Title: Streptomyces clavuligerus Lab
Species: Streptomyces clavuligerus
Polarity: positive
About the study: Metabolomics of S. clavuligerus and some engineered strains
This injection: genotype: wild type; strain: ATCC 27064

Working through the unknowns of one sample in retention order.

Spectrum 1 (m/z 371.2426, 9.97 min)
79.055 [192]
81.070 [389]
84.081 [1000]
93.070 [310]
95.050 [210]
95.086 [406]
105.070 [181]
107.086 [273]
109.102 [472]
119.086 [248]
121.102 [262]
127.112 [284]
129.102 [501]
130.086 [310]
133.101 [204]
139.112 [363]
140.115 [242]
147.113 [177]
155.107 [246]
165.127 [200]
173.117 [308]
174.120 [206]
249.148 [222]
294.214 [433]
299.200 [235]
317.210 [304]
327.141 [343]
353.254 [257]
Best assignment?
Losses from the precursor: 3 H2O to 317.210. Small ions: 173.117 C9H17O3+, 165.127 C11H17O+, 155.107 C9H15O2+, 147.113 C6H15N2O2+, 139.112 C9H15O+, 133.101 C10H13+, 130.086 C6H12NO2+, 129.102 C6H13N2O+, 127.112 C8H15O+, 121.102 C9H13+, 119.086 C9H11+, 109.102 C8H13+, 107.086 C8H11+, 105.070 C8H9+, 95.086 C7H11+, 95.050 C6H7O+, 93.070 C7H9+, 84.081 C5H10N+. Often a marker: 84.081 (lysine or pipecolate immonium); isomers are possible.

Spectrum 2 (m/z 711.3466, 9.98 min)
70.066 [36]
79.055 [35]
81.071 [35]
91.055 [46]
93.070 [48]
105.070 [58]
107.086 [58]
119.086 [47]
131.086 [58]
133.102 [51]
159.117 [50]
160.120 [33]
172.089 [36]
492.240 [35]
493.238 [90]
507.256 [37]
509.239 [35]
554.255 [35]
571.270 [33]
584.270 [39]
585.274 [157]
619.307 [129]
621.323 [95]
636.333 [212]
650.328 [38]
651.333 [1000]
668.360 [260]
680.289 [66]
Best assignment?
Small ions: 159.117 C12H15+, 133.102 C10H13+, 131.086 C10H11+, 107.086 C8H11+, 105.070 C8H9+.

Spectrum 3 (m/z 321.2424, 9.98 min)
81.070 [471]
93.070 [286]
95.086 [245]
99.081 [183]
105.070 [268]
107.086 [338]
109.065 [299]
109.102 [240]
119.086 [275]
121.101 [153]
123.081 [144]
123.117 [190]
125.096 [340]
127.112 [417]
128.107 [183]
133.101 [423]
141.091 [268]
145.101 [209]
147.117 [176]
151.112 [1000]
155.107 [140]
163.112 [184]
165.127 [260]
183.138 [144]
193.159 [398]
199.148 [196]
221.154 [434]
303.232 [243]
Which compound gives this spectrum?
Likely formula C20H32O3 ([M+H]+, ion C20H33O3+).
Peak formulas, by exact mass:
  81.070 C6H9+
  93.070 C7H9+
  95.086 C7H11+
  99.081 C6H11O+
  105.070 C8H9+
  107.086 C8H11+
  109.065 C7H9O+
  109.102 C8H13+
  119.086 C9H11+
  121.101 C9H13+
  123.081 C8H11O+
  123.117 C9H15+
  125.096 C8H13O+
  127.112 C8H15O+
  133.101 C10H13+
  141.091 C8H13O2+
  145.101 C11H13+
  147.117 C11H15+
  151.112 C10H15O+
  155.107 C9H15O2+
  163.112 C11H15O+
  165.127 C11H17O+
  183.138 C11H19O2+
  193.159 C13H21O+
  221.154 C14H21O2+
  303.232 C20H31O2+ loss of H2O

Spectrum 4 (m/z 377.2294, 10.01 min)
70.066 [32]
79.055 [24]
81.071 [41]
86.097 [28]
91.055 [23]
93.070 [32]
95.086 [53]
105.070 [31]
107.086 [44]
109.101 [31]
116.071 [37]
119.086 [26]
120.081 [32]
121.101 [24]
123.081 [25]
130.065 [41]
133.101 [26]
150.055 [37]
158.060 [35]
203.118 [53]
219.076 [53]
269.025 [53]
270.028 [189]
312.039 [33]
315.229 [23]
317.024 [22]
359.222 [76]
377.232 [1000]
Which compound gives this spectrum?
Small ions: 133.101 C10H13+, 130.065 C9H8N+, 123.081 C8H11O+, 121.101 C9H13+, 120.081 C8H10N+, 119.086 C9H11+, 116.071 C5H10NO2+, 109.101 C8H13+, 107.086 C8H11+, 105.070 C8H9+, 95.086 C7H11+, 93.070 C7H9+, 91.055 C7H7+, 86.097 C5H12N+. Often a marker: 130.065 (indole methylene), 120.081 (phenylalanine immonium); isomers are possible.

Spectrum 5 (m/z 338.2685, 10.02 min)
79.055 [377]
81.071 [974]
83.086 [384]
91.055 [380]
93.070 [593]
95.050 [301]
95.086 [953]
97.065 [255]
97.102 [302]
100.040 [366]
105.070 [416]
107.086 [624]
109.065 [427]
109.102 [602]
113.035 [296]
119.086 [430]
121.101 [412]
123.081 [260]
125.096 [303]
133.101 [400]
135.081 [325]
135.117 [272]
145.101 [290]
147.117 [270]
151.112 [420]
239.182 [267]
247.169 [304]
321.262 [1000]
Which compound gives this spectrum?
The ion is C20H36NO3+.
Peak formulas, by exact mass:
  79.055 C6H7+
  81.071 C6H9+
  83.086 C6H11+
  91.055 C7H7+
  93.070 C7H9+
  95.050 C6H7O+
  95.086 C7H11+
  97.065 C6H9O+
  97.102 C7H13+
  105.070 C8H9+
  107.086 C8H11+
  109.065 C7H9O+
  109.102 C8H13+
  119.086 C9H11+
  121.101 C9H13+
  123.081 C8H11O+
  125.096 C8H13O+
  133.101 C10H13+
  135.081 C9H11O+
  135.117 C10H15+
  145.101 C11H13+
  147.117 C11H15+
  151.112 C10H15O+

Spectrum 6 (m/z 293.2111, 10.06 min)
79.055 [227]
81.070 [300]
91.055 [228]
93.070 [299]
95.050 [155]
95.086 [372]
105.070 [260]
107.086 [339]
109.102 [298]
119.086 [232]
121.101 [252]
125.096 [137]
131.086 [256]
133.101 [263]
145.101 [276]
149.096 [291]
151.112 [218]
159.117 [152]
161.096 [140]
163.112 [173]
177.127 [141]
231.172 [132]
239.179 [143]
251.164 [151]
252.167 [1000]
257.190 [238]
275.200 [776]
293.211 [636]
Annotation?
The ion is C18H29O3+.
Peak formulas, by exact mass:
  79.055 C6H7+
  81.070 C6H9+
  91.055 C7H7+
  93.070 C7H9+
  95.050 C6H7O+
  95.086 C7H11+
  105.070 C8H9+
  107.086 C8H11+
  109.102 C8H13+
  119.086 C9H11+
  121.101 C9H13+
  125.096 C8H13O+
  131.086 C10H11+
  133.101 C10H13+
  145.101 C11H13+
  149.096 C10H13O+
  151.112 C10H15O+
  159.117 C12H15+
  161.096 C11H13O+
  163.112 C11H15O+
  177.127 C12H17O+
  239.179 C18H23+ loss of 3 H2O
  251.164 C15H23O3+ loss of C3H6
  257.190 C18H25O+ loss of 2 H2O
  275.200 C18H27O2+ loss of H2O
  293.211 precursor

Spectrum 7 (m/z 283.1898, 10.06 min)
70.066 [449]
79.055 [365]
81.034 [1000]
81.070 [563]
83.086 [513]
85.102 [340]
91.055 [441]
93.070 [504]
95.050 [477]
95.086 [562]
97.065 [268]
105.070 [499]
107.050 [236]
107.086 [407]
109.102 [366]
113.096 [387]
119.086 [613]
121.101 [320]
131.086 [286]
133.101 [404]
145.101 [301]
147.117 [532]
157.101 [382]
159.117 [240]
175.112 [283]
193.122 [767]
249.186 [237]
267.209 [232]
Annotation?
Small ions: 147.117 C11H15+, 133.101 C10H13+, 121.101 C9H13+, 119.086 C9H11+, 113.096 C7H13O+, 109.102 C8H13+, 107.086 C8H11+, 107.050 C7H7O+, 105.070 C8H9+, 97.065 C6H9O+, 95.086 C7H11+, 95.050 C6H7O+, 93.070 C7H9+, 91.055 C7H7+, 85.102 C6H13+. Often a marker: 91.055 (benzyl or tropylium); isomers are possible.

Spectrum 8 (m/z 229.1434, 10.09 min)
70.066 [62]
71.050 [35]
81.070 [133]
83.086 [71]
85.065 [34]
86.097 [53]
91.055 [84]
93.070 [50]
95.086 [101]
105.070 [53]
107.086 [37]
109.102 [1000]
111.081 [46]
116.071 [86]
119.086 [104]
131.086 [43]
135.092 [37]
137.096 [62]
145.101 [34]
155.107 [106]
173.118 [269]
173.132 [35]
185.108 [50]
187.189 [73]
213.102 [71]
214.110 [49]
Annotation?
Likely formula C12H20O4 ([M+H]+, ion C12H21O4+).
Peak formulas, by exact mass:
  81.070 C6H9+
  83.086 C6H11+
  91.055 C7H7+
  93.070 C7H9+
  95.086 C7H11+
  105.070 C8H9+
  109.102 C8H13+
  111.081 C7H11O+
  119.086 C9H11+
  131.086 C10H11+ loss of C2H10O4
  137.096 C9H13O+ loss of C3H8O3
  155.107 C9H15O2+ loss of C3H6O2
  173.118 C9H17O3+ loss of C3H4O

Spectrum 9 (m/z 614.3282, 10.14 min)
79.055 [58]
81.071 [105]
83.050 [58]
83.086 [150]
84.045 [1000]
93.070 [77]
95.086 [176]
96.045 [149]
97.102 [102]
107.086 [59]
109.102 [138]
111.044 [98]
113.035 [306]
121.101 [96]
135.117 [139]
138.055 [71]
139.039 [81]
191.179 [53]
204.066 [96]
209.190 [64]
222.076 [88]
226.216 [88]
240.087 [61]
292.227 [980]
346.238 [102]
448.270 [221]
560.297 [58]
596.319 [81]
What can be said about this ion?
Best ion formula, uncertain: C29H48N3O11+.
Peak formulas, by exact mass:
  79.055 C6H7+
  81.071 C6H9+
  83.050 C5H7O+
  83.086 C6H11+
  84.045 C4H6NO+
  93.070 C7H9+
  95.086 C7H11+
  96.045 C5H6NO+
  97.102 C7H13+
  107.086 C8H11+
  109.102 C8H13+
  111.044 C6H7O2+
  113.035 C4H5N2O2+
  121.101 C9H13+
  135.117 C10H15+
  138.055 C7H8NO2+
  139.039 C7H7O3+
  191.179 C14H23+
  204.066 C11H10NO3+
  209.190 C14H25O+
  222.076 C11H12NO4+
  226.216 C14H28NO+
  240.087 C11H14NO5+
  292.227 C18H30NO2+
  346.238 C21H32NO3+
  448.270 C25H38NO6+
  560.297 C29H42N3O8+ loss of 3 H2O
  596.319 C29H46N3O10+ loss of H2O

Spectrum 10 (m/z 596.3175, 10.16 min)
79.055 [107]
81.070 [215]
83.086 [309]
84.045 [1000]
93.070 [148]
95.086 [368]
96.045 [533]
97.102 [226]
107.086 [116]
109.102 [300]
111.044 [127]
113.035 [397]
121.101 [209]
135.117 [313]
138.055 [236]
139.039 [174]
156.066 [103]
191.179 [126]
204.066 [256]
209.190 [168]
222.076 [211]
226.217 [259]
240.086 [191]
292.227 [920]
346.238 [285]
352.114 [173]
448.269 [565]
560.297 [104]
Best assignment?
Losses from the precursor: 2 H2O to 560.297. Small ions: 156.066 C7H10NO3+, 139.039 C7H7O3+, 138.055 C7H8NO2+, 135.117 C10H15+, 121.101 C9H13+, 113.035 C4H5N2O2+, 111.044 C6H7O2+, 109.102 C8H13+, 107.086 C8H11+, 97.102 C7H13+, 96.045 C5H6NO+, 95.086 C7H11+, 93.070 C7H9+.

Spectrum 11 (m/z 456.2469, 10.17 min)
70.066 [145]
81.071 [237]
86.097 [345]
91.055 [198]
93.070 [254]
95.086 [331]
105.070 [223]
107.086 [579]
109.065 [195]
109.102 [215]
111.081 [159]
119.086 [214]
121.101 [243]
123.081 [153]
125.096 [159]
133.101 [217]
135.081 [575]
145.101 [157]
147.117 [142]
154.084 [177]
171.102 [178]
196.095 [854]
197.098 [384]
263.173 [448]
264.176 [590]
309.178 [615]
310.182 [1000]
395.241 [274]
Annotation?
Small ions: 171.102 C9H15O3+, 147.117 C11H15+, 145.101 C11H13+, 135.081 C9H11O+, 133.101 C10H13+, 125.096 C8H13O+, 123.081 C8H11O+, 121.101 C9H13+, 119.086 C9H11+, 111.081 C7H11O+, 109.102 C8H13+, 109.065 C7H9O+, 107.086 C8H11+, 105.070 C8H9+, 95.086 C7H11+, 93.070 C7H9+, 91.055 C7H7+, 86.097 C5H12N+. Often a marker: 91.055 (benzyl or tropylium), 86.097 (leucine or isoleucine immonium); isomers are possible.

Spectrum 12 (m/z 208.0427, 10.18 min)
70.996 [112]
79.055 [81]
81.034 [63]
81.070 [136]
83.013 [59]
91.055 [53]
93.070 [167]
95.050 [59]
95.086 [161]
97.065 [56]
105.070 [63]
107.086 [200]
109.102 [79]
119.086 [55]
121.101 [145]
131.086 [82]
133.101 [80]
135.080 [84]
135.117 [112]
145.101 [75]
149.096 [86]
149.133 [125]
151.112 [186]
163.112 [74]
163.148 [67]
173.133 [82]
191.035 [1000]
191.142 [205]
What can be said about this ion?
Best ion formula, uncertain: C10H10NO2S+. The call may need more than this one scan. Much of the strong signal is not assigned to this ion.

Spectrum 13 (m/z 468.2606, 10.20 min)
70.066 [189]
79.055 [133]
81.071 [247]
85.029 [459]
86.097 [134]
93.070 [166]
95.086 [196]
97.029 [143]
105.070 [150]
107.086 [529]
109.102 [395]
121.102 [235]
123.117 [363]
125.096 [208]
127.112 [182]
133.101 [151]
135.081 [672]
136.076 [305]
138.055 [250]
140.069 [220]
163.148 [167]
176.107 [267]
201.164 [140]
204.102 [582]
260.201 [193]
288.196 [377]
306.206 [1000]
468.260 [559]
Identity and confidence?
Small ions: 163.148 C12H19+, 138.055 C7H8NO2+, 136.076 C8H10NO+, 135.081 C9H11O+, 133.101 C10H13+, 127.112 C8H15O+, 125.096 C8H13O+, 123.117 C9H15+, 121.102 C9H13+, 109.102 C8H13+, 107.086 C8H11+, 105.070 C8H9+, 95.086 C7H11+. Often a marker: 136.076 (tyrosine immonium); isomers are possible.

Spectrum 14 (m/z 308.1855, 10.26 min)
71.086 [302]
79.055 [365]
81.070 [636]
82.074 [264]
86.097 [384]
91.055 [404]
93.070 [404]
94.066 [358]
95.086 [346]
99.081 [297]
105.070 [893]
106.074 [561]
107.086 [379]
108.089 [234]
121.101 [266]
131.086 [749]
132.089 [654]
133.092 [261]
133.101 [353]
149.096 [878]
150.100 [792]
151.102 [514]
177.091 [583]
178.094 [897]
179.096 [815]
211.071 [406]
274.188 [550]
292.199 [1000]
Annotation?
The ion is C17H26NO4+.

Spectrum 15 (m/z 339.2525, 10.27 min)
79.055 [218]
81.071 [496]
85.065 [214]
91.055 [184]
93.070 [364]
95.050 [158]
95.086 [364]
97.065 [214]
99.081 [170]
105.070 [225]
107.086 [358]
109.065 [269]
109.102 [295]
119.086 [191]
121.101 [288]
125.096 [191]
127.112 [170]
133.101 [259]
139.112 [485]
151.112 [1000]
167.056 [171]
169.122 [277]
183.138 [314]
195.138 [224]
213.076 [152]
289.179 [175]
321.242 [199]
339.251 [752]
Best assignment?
Losses from the precursor: H2O to 321.242. Small ions: 169.122 C10H17O2+, 151.112 C10H15O+, 139.112 C9H15O+, 133.101 C10H13+, 127.112 C8H15O+, 125.096 C8H13O+, 121.101 C9H13+, 119.086 C9H11+, 109.102 C8H13+, 109.065 C7H9O+, 107.086 C8H11+, 105.070 C8H9+, 99.081 C6H11O+, 97.065 C6H9O+, 95.086 C7H11+, 95.050 C6H7O+, 93.070 C7H9+, 91.055 C7H7+. Often a marker: 91.055 (benzyl or tropylium); isomers are possible.

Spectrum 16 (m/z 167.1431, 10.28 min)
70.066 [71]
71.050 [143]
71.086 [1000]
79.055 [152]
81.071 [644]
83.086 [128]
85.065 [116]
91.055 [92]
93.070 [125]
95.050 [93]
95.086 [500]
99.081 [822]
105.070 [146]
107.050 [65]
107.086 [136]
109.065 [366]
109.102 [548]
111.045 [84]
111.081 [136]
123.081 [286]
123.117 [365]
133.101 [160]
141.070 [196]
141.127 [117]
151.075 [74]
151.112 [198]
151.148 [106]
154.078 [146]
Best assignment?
Likely formula C11H18O ([M+H]+, ion C11H19O+).
Candidates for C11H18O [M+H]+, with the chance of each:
  2-(4-methylcyclohex-3-en-1-yl)but-3-en-2-ol, C=CC(C)(O)C1CC=C(C)CC1 (10%)
  3-[(1S)-4-methylcyclohex-3-en-1-yl]but-2-en-1-ol, CC1=CCC(C(C)=CCO)CC1 (4%)
  Nopol, CC1(C)C2CC=C(CCO)C1C2 (4%)
  not listed (82%)
Peak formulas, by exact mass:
  71.050 C4H7O+ loss of C7H12
  71.086 C5H11+ loss of C6H8O
  79.055 C6H7+ loss of C5H12O
  81.071 C6H9+ loss of C5H10O
  83.086 C6H11+ loss of C5H8O
  85.065 C5H9O+ loss of C6H10
  91.055 C7H7+ loss of C4H12O
  93.070 C7H9+ loss of C4H10O
  95.050 C6H7O+ loss of C5H12
  95.086 C7H11+ loss of C4H8O
  99.081 C6H11O+ loss of C5H8
  105.070 C8H9+ loss of C3H10O
  107.086 C8H11+ loss of C3H8O
  109.065 C7H9O+ loss of C4H10
  109.102 C8H13+ loss of C3H6O
  111.081 C7H11O+ loss of C4H8
  123.081 C8H11O+ loss of C3H8
  123.117 C9H15+ loss of C2H4O
  133.101 C10H13+ loss of CH6O
  141.127 C9H17O+ loss of C2H2
  151.112 C10H15O+ loss of CH4

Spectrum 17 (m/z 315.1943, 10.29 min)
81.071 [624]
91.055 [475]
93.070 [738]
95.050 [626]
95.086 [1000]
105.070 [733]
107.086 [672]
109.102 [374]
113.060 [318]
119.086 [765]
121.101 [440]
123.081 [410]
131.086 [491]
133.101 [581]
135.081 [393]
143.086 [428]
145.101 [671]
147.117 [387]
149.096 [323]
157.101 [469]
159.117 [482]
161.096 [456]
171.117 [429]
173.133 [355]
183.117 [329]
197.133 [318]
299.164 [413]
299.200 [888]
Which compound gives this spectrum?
Small ions: 173.133 C13H17+, 171.117 C13H15+, 159.117 C12H15+, 157.101 C12H13+, 149.096 C10H13O+, 147.117 C11H15+, 145.101 C11H13+, 143.086 C11H11+, 135.081 C9H11O+, 133.101 C10H13+, 131.086 C10H11+, 123.081 C8H11O+, 121.101 C9H13+, 119.086 C9H11+, 113.060 C6H9O2+, 109.102 C8H13+, 107.086 C8H11+, 105.070 C8H9+, 95.086 C7H11+, 95.050 C6H7O+, 93.070 C7H9+, 91.055 C7H7+. Often a marker: 91.055 (benzyl or tropylium); isomers are possible.

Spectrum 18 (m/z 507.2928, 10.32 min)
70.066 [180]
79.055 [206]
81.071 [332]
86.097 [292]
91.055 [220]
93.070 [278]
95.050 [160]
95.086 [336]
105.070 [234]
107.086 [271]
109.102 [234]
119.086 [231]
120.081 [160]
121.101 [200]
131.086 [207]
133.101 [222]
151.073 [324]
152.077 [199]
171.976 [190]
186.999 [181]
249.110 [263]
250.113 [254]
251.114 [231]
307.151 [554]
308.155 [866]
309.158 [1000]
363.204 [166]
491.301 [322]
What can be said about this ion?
Small ions: 133.101 C10H13+, 131.086 C10H11+, 121.101 C9H13+, 120.081 C8H10N+, 119.086 C9H11+, 107.086 C8H11+, 105.070 C8H9+, 95.086 C7H11+, 95.050 C6H7O+, 91.055 C7H7+, 86.097 C5H12N+. Often a marker: 120.081 (phenylalanine immonium), 91.055 (benzyl or tropylium), 86.097 (leucine or isoleucine immonium); isomers are possible.

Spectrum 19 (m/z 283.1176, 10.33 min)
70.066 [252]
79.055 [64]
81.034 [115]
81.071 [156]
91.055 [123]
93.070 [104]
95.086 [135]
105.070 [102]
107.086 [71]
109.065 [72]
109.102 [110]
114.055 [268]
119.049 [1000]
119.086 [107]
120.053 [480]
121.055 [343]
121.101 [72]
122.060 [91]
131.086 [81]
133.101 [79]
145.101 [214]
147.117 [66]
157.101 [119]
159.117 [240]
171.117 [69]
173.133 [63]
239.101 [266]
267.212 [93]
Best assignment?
Small ions: 147.117 C11H15+, 145.101 C11H13+, 133.101 C10H13+, 131.086 C10H11+, 121.101 C9H13+, 119.086 C9H11+, 114.055 C5H8NO2+, 109.102 C8H13+, 109.065 C7H9O+, 107.086 C8H11+, 105.070 C8H9+, 95.086 C7H11+, 93.070 C7H9+, 91.055 C7H7+.
